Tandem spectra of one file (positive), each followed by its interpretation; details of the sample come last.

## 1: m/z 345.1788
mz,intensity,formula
327.1681,100,C17H24N2NaO3+ (loss of H2O)
345.1790,75,precursor
328.1713,22,
190.0843,21,C9H13NNaO2+
178.0842,14,C8H13NNaO2+
202.0846,8,C10H13NNaO2+
161.0600,8,C10H9O2+
251.0704,6,
327.0976,6,
86.0966,6,C5H12N+
293.0815,5,
95.0855,5,C7H11+
70.0655,5,C4H8N+
291.1954,4,
123.0808,4,
137.0603,4,
84.0810,3,
328.1537,3,
191.0878,3,
192.1025,3,
207.0291,3,
147.0444,3,
137.0969,3,
97.0649,3,
81.0701,3,
119.0856,3,
163.0756,3,
81.0338,3,
Interpretation: Tentative composition C17H26N2NaO4+. Confidence 0.51. Retention time: 185 s.
Possible structures for C17H26N2O4 [M+Na]+ (probability): CC(=O)C1CN(CN2CC(C(C)=O)C(C(C)=O)C2)CC1C(C)=O, p=6%; 1,5-bis(7-oxoazepan-2-yl)pentane-1,5-dione, O=C1CCCCC(C(=O)CCCC(=O)C2CCCCC(=O)N2)N1, p=5%; none of these, p=89%

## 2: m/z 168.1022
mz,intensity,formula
108.0809,100,C7H10N+ (loss of C2H4O2)
84.9598,35,
109.0650,28,C7H9O+ (loss of C2H5NO)
168.1021,26,precursor
124.1124,16,C8H14N+ (loss of CO2)
125.1076,15,
146.0302,13,
123.0807,13,C8H11O+ (loss of CH3NO)
81.0701,11,C6H9+ (loss of C3H5NO2)
128.0196,9,
107.0857,8,C8H11+ (loss of CH3NO2)
111.0443,8,C6H7O2+ (loss of C3H7N)
118.0351,7,
109.0844,6,
140.1312,6,
126.1281,6,
89.0598,6,
139.1232,6,
102.9705,5,
150.0917,5,C9H12NO+ (loss of H2O)
151.0964,4,
100.1122,4,
85.9632,4,
70.0655,4,
86.9559,4,
95.0856,3,
151.1121,3,
55.0184,3,
Interpretation: Likely formula C9H13NO2 ([M+H]+, ion C9H14NO2+). This scan alone may not settle the call. Confidence 0.84. Retention time: 186 s.

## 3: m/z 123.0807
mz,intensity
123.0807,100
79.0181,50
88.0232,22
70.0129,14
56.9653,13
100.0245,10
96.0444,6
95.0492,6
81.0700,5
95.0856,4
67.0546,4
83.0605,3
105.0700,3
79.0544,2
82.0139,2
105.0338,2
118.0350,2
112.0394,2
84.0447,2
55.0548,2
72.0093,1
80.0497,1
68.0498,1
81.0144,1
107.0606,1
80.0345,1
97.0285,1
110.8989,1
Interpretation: Likely formula C8H10O ([M+H]+, ion C8H11O+). Retention time: 186 s.

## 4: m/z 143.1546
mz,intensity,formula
114.1154,100,
84.9598,71,
100.1121,57,C6H14N+ (loss of C2H5N)
120.0238,27,
121.9664,27,
72.0811,26,C4H10N+ (loss of C4H9N)
143.1546,14,precursor
122.0194,14,
102.9704,12,
85.0761,9,C4H9N2+ (loss of C4H10)
98.0601,7,
79.0181,6,
98.0966,6,C6H12N+ (loss of C2H7N)
115.1187,6,
103.9557,5,
102.0131,5,
113.1074,4,C6H13N2+ (loss of C2H6)
88.0232,3,
85.0648,3,
70.0654,3,
86.0965,3,
120.9811,3,
55.0548,3,
62.9295,3,
97.0077,3,
101.1156,3,
114.9643,3,
84.0445,2,
Interpretation: Likely formula C8H18N2 ([M+H]+, ion C8H19N2+). Confidence 0.73. Retention time: 190 s.

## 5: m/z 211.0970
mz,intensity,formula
149.0600,100,C9H9O2+ (*CCOC(=O)c1ccccc1)
105.0337,56,C7H5O+ benzoyl
150.0632,10,
126.0916,8,
83.0857,5,C6H11+
106.0370,4,
194.1182,4,
55.0547,3,
166.1228,2,
95.0492,2,
147.1171,1,
107.0857,1,
97.0649,1,
Interpretation: Likely 2-(2-Hydroxyethoxy)ethyl benzoate, O=C(OCCOCCO)c1ccccc1 (C11H14O4, [M+H]+). Class: Benzene and substituted derivatives. Confidence 0.75. Retention time: 191 s.
Possible structures for C11H14O4 [M+H]+ (probability): 2-(2-Hydroxyethoxy)ethyl benzoate, O=C(OCCOCCO)c1ccccc1, p=75%; none of these, p=25%

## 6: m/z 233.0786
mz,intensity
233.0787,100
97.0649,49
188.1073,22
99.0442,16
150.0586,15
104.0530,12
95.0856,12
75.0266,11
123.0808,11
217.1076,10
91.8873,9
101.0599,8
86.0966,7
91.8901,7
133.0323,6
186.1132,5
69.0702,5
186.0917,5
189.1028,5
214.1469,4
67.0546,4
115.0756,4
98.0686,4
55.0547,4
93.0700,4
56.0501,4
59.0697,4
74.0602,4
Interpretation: Fragments with one fitting formula: 123.0808 C8H11O+, 115.0756 C6H11O2+, 101.0599 C5H9O2+, 99.0442 C5H7O2+, 97.0649 C6H9O+, 95.0856 C7H11+, 93.0700 C7H9+, 86.0966 C5H12N+, 74.0602 C3H8NO+, 69.0702 C5H9+, 67.0546 C5H7+, 55.0547 C4H7+. Retention time: 193 s.

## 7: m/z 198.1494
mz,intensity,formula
126.0917,100,C7H12NO+ (loss of C4H8O)
83.0857,38,C6H11+
198.1495,33,precursor
158.0031,23,
125.0028,21,
135.1172,18,C10H15+ (loss of CH5NO2)
55.0548,18,C4H7+
106.9921,17,
128.9511,17,
69.0702,16,C5H9+
152.1436,14,C10H18N+ (loss of CH2O2)
74.0967,12,C4H12N+
97.0649,12,C6H9O+
107.0857,11,C8H11+ (loss of C3H9NO2)
93.0701,11,C7H9+
81.0701,11,C6H9+
153.1275,10,C10H17O+ (loss of CH3NO)
95.0856,10,C7H11+
170.1778,9,
121.1015,9,C9H13+ (loss of C2H7NO2)
153.1389,7,
100.0757,7,C5H10NO+ (loss of C6H10O)
127.0951,7,
141.1391,7,
146.9617,6,
172.0758,6,
180.1387,6,C11H18NO+ (loss of H2O)
123.0808,6,C8H11O+ (loss of C3H9NO)
Interpretation: Tentative composition C11H20NO2+. This scan alone may not settle the call. Confidence 0.71. Retention time: 195 s.

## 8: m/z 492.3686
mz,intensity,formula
474.3579,100,C29H48NO4+ (loss of H2O)
475.3612,30,
128.0708,13,C6H10NO2+
86.0965,7,C5H12N+
120.0814,5,C8H10N+
180.1025,5,C10H14NO2+
476.3651,4,
492.3680,4,precursor
299.2376,4,
100.0759,4,
81.0338,3,
396.3263,3,
72.0813,3,
161.1326,2,
184.0739,2,
367.1638,2,
255.2111,2,
84.0811,2,
81.0702,2,
185.1651,2,
293.1871,2,
281.2278,2,
359.1833,2,
112.0758,2,
213.0337,2,
426.7051,2,
318.1943,2,
110.0602,1,
Interpretation: Likely formula C29H49NO5 ([M+H]+, ion C29H50NO5+). Class: Steroids and steroid derivatives. Confidence 0.89. Retention time: 196 s.

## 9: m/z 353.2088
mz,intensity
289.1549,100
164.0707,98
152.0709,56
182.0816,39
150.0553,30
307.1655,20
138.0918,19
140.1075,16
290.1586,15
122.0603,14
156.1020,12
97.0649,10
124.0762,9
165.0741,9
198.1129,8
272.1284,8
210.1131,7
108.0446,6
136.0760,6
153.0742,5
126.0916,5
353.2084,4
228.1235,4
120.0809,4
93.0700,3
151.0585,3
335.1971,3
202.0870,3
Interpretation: Tentative composition C19H25N6O+. This ion alone may not settle the call. Retention time: 196 s.

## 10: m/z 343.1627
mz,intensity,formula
343.1632,100,precursor
202.0845,12,C10H13NNaO2+
315.1678,6,C16H24N2NaO3+ (loss of CO)
297.1576,5,C16H22N2NaO2+ (loss of CH2O2)
327.1678,4,
148.0736,4,C7H11NNaO+
267.0766,4,
325.1524,3,C17H22N2NaO3+ (loss of H2O)
81.0337,3,C5H5O+
86.0965,2,C5H12N+
105.0700,2,C8H9+
291.1955,2,
81.0702,2,C6H9+
109.0650,2,C7H9O+
93.0700,2,C7H9+
107.0857,2,C8H11+
109.1013,2,C8H13+
326.1022,2,
95.0857,2,C7H11+
97.0649,2,C6H9O+
67.0546,2,C5H7+
89.0598,2,
72.0811,2,C4H10N+
181.0501,2,C9H9O4+
326.1393,2,
224.0713,2,C14H10NO2+
133.0652,2,C9H9O+
273.1850,1,
Interpretation: Likely formula C17H24N2O4 ([M+Na]+, ion C17H24N2NaO4+). Confidence 0.81. Retention time: 198 s.
Possible structures for C17H24N2O4 [M+Na]+ (probability): COC(=O)C(Cc1ccccc1)NC(=O)C(CC(C)C)NC=O, p=23%; 5-formamido-6-oxo-6-(4-phenylbutylamino)hexanoic acid, O=CNC(CCCC(=O)O)C(=O)NCCCCc1ccccc1, p=3%; none of these, p=74%

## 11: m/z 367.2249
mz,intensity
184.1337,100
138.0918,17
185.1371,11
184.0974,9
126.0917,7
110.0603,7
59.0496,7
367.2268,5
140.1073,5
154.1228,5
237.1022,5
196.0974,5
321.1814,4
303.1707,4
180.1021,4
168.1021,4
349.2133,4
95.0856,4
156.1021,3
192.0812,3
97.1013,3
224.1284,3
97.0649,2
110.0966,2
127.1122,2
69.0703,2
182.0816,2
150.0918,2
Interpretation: Fragments with one fitting formula: 154.1228 C9H16NO+, 140.1073 C8H14NO+, 138.0918 C8H12NO+, 126.0917 C7H12NO+, 110.0603 C6H8NO+, 59.0496 C3H7O+. Retention time: 200 s.

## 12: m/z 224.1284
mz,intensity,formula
224.1283,100,precursor
196.0974,44,C10H14NO3+ (loss of C2H4)
108.0809,25,C7H10N+
141.9589,10,
113.9639,10,
196.0767,8,
200.9729,7,
155.9751,6,
159.9694,6,
197.1008,6,
177.9566,5,
180.1023,4,C10H14NO2+ (loss of C2H4O)
165.0548,4,C9H9O3+ (loss of C3H9N)
168.1020,3,C9H14NO2+ (loss of C3H4O)
136.0761,3,C8H10NO+ (loss of C4H8O2)
156.9826,3,
93.0700,3,C7H9+
95.0856,2,C7H11+
197.0798,2,
81.0701,2,C6H9+
123.1171,2,C9H15+
121.0650,2,C8H9O+
159.9463,2,
137.9646,2,
60.0812,2,
174.9933,2,
99.0442,2,
131.9746,2,
Interpretation: Tentative composition C12H18NO3+. Confidence 0.62. Retention time: 200 s.

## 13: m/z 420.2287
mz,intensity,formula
295.1443,100,C18H19N2O2+
296.1476,24,
420.2271,12,precursor
126.0917,9,C7H12NO+
83.0858,9,C6H11+
147.0446,5,C9H7O2+
55.0548,4,C4H7+
86.0966,3,
116.0711,3,
255.1590,3,
180.1025,3,
219.1384,3,
81.0338,3,
120.0810,2,
297.1510,2,
403.2459,2,
72.0813,2,
235.1233,2,
93.0702,2,
207.0660,2,
81.0702,2,
95.0857,2,
119.0861,2,
137.0967,2,
162.0916,2,
137.0604,2,
62.0607,2,
159.1172,2,
Interpretation: Tentative composition C25H30N3O3+. Confidence 0.71. Retention time: 201 s.

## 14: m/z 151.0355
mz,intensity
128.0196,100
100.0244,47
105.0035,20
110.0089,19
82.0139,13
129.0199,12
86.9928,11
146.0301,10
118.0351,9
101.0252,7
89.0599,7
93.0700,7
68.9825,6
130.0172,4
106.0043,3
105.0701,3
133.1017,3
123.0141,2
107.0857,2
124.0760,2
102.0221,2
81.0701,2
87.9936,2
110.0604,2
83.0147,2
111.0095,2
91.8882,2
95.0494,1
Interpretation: Likely magnesium adduct ion: MgC5H7N2O2+. Confidence 0.79. Retention time: 201 s.

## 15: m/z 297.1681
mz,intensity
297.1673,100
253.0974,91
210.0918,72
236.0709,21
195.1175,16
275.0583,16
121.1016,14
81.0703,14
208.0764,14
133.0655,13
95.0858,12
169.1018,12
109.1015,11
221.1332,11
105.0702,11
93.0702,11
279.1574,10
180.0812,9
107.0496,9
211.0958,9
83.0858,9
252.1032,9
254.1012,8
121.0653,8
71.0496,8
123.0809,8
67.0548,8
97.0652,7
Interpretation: Losses from the precursor: H2O to 279.1574. Fragments with one fitting formula: 169.1018 C13H13+, 121.1016 C9H13+, 109.1015 C8H13+, 105.0702 C8H9+, 97.0652 C6H9O+, 95.0858 C7H11+, 93.0702 C7H9+, 83.0858 C6H11+, 81.0703 C6H9+, 71.0496 C4H7O+, 67.0548 C5H7+. Retention time: 203 s.

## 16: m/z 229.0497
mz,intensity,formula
229.0497,100,precursor
185.0602,28,C12H9O2+ (loss of CO2)
157.0650,24,C11H9O+ (loss of C2O3)
169.1012,8,
207.0333,3,
158.0682,3,
186.0636,3,
149.1327,2,
182.0971,2,
129.0700,2,C10H9+ (loss of C3O4)
93.0700,2,
97.0650,2,
170.1049,2,
193.1230,2,
81.0701,2,
225.0434,2,
85.0649,2,
137.0600,2,
131.0496,2,C9H7O+ (loss of C4H2O3)
111.0807,2,
151.1119,2,
147.1170,1,
79.0544,1,
91.8877,1,
109.0650,1,
91.8902,1,
72.0811,1,
95.0854,1,
Interpretation: Likely formula C13H8O4 ([M+H]+, ion C13H9O4+). Confidence 0.76. Retention time: 204 s.
Possible structures for C13H8O4 [M+H]+ (probability): Urolithin, O=c1oc2cc(O)ccc2c2ccc(O)cc12, p=26%; 3-hydroxydibenzofuran-1-carboxylic acid, O=C(O)c1cc(O)cc2oc3ccccc3c12, p=5%; none of these, p=69%

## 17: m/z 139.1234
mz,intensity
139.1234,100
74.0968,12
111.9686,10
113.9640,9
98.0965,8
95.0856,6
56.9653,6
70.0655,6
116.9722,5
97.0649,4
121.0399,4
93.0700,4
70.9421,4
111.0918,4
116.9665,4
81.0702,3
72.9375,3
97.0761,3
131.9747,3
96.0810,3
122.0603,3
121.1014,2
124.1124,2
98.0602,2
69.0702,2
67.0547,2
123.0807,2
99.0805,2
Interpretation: Tentative composition C8H15N2+. This spectrum alone may not be enough to confirm it. Retention time: 205 s.

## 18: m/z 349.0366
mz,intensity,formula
133.0652,100,C9H9O+
224.1283,95,
257.1288,56,
165.0549,38,
196.0974,30,C10H14NO3+
123.0445,30,C7H7O2+
303.1342,29,
259.0759,29,
260.0476,22,
81.0701,22,C6H9+
95.0856,19,C7H11+
105.0701,18,C8H9+
225.1320,18,
277.2167,16,
276.0786,13,
69.0702,13,C5H9+
123.0808,13,C8H11O+
99.0806,13,C6H11O+
121.1013,13,C9H13+
83.0857,13,C6H11+
163.0392,12,
97.0651,12,C6H9O+
93.0701,12,C7H9+
109.1014,12,C8H13+
147.1173,11,
108.0810,11,C7H10N+
295.2266,11,
67.0546,10,C5H7+
Interpretation: [M+K]+ of C12H14N4O4S; best candidate, uncertain: Sulfadimethoxine, COc1cc(NS(=O)(=O)c2ccc(N)cc2)nc(OC)n1. Class: Benzene and substituted derivatives. This ion alone may not settle the call. Confidence 0.66. Retention time: 206 s.

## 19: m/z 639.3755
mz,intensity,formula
344.1731,100,C19H24N2O4+•
468.2496,71,C26H34N3O5+
301.1547,38,C17H21N2O3+
343.1658,32,C19H23N2O4+
593.3339,22,C33H45N4O6+ (loss of C2H6O)
180.1023,21,C10H14NO2+
126.0917,19,C7H12NO+
469.2536,18,
345.1764,18,
329.1496,13,C18H21N2O4+
289.1558,11,C16H21N2O3+
91.8881,10,
285.1596,10,C17H21N2O2+
231.1137,7,C13H15N2O2+
83.0857,7,C6H11+
427.6562,6,
211.0609,5,
147.0446,5,C9H7O2+
576.4407,5,
630.3021,5,
489.7894,5,
349.9035,5,
313.1961,4,C24H25+
386.4607,4,
Interpretation: Tentative composition C35H51N4O7+. Class: Tetrapyrroles and derivatives. Confidence 0.77. Retention time: 209 s.
